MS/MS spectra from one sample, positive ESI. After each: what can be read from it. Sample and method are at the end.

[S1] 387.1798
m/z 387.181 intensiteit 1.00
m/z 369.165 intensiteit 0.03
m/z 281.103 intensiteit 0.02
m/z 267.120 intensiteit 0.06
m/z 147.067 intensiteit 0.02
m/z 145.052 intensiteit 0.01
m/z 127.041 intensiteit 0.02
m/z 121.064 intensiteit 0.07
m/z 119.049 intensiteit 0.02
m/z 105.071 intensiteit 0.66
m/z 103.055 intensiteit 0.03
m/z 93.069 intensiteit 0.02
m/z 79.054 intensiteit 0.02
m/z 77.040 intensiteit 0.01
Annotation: Composition C22H27O6+; not identified further. A better scan would help confirm this. Retention 26 s.

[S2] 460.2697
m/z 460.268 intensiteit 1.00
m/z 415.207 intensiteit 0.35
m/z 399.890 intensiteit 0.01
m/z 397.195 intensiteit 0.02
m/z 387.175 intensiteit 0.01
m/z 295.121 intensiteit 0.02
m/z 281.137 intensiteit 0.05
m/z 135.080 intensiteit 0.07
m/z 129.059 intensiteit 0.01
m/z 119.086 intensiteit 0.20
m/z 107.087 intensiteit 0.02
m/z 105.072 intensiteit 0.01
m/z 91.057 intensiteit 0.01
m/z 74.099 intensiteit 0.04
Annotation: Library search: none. No confident formula. By mass alone: 119.086 C9H11+, 107.087 C8H11+. Retention 32 s.

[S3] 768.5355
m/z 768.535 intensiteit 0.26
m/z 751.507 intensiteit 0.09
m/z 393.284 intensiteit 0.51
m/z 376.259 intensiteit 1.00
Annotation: Ion formula probably C42H70N7O6+. Another ion of the same compound would help confirm this. Estimated probability 0.51. Retention 42 s.
Peaks: 376.259 C21H34N3O3+ | 751.507 C42H67N6O6+ loss of NH3 | 768.535 precursor

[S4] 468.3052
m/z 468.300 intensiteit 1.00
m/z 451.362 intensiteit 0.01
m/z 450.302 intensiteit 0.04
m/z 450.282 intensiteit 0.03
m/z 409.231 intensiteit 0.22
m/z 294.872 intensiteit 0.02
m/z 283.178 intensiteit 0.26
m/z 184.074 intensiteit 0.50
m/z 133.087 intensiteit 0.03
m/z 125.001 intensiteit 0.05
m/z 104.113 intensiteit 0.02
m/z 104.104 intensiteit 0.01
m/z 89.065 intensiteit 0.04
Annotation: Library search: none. No confident formula. Neutral losses: C3H9N to 409.231. By mass alone: 133.087 C6H13O3+. Retention 55 s.

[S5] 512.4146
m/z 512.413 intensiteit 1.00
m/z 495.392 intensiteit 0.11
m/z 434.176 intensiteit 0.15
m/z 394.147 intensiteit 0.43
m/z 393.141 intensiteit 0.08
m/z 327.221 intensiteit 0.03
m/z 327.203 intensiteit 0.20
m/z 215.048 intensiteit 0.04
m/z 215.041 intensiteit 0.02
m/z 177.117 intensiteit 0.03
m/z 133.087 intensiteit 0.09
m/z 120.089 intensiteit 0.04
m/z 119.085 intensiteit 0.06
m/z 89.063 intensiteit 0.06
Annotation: Ion C26H58NO8+, likely [M+NH4]+ of C26H54O8; structure open. Retention 55 s.

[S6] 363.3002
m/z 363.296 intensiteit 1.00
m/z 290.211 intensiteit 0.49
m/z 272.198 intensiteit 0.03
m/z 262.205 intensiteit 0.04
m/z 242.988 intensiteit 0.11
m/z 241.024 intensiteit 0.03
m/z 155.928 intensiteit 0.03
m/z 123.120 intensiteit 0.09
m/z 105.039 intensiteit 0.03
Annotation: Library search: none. Tentative formulas, best first: C22H39N2O2+ (39% of fragment height). Retention 60 s.

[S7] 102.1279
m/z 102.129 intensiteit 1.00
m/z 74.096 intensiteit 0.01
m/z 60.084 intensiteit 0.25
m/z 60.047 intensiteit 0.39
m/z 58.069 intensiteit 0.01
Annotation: Ion formula probably C6H16N+. Possibly formed in the source. Retention 74 s.

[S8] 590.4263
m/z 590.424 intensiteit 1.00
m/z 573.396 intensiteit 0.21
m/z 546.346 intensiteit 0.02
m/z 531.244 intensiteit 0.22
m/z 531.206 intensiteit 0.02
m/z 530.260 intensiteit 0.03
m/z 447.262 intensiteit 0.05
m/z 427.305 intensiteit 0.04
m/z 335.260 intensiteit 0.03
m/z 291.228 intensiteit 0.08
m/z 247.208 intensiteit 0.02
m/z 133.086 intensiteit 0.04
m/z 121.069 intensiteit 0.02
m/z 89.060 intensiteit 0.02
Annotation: Composition C31H60NO9+; not identified further. A better scan would help confirm this. Retention 76 s.

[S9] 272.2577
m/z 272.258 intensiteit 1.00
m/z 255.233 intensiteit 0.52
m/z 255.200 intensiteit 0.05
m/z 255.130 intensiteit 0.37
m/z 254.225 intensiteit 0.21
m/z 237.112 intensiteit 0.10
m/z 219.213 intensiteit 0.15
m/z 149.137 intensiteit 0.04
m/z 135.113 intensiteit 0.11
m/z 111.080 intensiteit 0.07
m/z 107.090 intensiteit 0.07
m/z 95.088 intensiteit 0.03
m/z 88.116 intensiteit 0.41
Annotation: Composition C16H34NO2+; not identified further. Retention 94 s.

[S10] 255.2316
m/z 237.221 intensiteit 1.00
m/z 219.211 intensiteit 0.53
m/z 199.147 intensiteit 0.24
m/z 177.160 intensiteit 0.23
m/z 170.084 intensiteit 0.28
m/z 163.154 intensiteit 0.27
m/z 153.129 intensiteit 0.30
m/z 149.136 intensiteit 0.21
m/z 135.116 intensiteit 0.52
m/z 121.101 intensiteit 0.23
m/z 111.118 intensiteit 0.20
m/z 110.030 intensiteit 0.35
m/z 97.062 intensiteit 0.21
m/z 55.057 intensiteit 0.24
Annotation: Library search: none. Tentative formulas, best first: C16H31O2+ (37% of fragment height). Assuming C16H31O2+: fragment formulas: 237.221 C16H29O+, 219.211 C16H27+, 135.116 C10H15+, 121.101 C9H13+. Neutral losses: H2O to 237.221, 2 H2O to 219.211. Retention 125 s.

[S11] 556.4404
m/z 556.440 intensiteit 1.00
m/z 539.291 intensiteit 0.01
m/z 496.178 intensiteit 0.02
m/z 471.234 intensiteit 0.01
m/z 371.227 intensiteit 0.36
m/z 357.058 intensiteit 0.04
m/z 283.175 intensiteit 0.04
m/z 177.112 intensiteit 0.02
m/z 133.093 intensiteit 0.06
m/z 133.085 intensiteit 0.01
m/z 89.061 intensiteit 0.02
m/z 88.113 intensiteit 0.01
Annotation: Tentatively Octaethylene glycol monododecyl ether, CCCCCCCCCCCCOCCOCCOCCOCCOCCOCCOCCOCCO or a related isomer (C28H58O9, [M+NH4]+). Likely class: Organooxygen compounds. Estimated probability 0.52. Retention 160 s.
Ranked candidates for C28H58O9 [M+NH4]+: Octaethylene glycol monododecyl ether, CCCCCCCCCCCCOCCOCCOCCOCCOCCOCCOCCOCCO 0.52 | CCCCCCCCCCC(C)OCCOCCOCCOCCOCCOCCOCCOCCO (in silico) 0.04 | something else 0.44
Peaks: 177.112 C8H17O4+ | 283.175 C12H27O7+ | 371.227 C16H35O9+ | 556.440 precursor

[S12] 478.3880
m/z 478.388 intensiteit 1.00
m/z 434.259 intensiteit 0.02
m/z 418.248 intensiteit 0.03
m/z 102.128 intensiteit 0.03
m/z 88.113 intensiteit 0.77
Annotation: Ion formula probably C29H52NO4+. Likely class: Steroids and steroid derivatives. Estimated probability 0.72. Retention 183 s.
Peaks: 88.113 C5H14N+ | 478.388 precursor

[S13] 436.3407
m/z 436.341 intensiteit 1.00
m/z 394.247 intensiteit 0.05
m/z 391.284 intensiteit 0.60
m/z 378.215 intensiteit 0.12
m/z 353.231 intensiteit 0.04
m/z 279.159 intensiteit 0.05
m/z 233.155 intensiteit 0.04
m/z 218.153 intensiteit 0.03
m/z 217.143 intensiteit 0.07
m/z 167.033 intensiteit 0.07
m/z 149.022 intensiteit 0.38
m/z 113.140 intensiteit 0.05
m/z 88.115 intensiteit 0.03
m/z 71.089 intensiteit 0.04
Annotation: Ion formula probably C26H46NO4+. A better scan would help confirm this. Estimated probability 0.72. Retention 200 s.
Ranked candidates for C26H42O4 [M+NH4]+: Dinonyl phthalate, CCCCCCCCCOC(=O)c1ccccc1C(=O)OCCCCCCCCC 0.08 | Octyl decyl phthalate, CCCCCCCCCCOC(=O)c1ccccc1C(=O)OCCCCCCCC 0.04 | bis(2-ethylheptyl) benzene-1,2-dicarboxylate, CCCCCC(CC)COC(=O)c1ccccc1C(=O)OCC(CC)CCCCC 0.04 | 2-octadecoxycarbonylbenzoic acid, CCCCCCCCCCCCCCCCCCOC(=O)c1ccccc1C(=O)O 0.03 | something else 0.81
Peaks: 167.033 C8H7O4+ | 217.143 C11H21O4+ | 218.153 C14H20NO+ | 279.159 C16H23O4+ | 391.284 C24H39O4+ loss of C2H7N | 436.341 precursor

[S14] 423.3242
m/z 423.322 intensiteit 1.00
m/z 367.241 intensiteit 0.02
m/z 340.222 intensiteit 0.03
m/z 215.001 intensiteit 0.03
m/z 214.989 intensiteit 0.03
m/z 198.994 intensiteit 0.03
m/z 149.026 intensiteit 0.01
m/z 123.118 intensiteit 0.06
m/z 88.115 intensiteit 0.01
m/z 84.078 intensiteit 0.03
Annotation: Ion formula probably C29H43O2+. Retention 207 s.

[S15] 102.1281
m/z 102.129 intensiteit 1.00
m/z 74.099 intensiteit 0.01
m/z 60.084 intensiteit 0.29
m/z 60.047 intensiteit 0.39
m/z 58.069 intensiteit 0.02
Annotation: Ion formula probably C6H16N+. Retention 277 s.

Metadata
Source: Mus musculus
This injection: material: sciatic nerve; enos background: +/+; health: diabetic; genotype: db/db
Title: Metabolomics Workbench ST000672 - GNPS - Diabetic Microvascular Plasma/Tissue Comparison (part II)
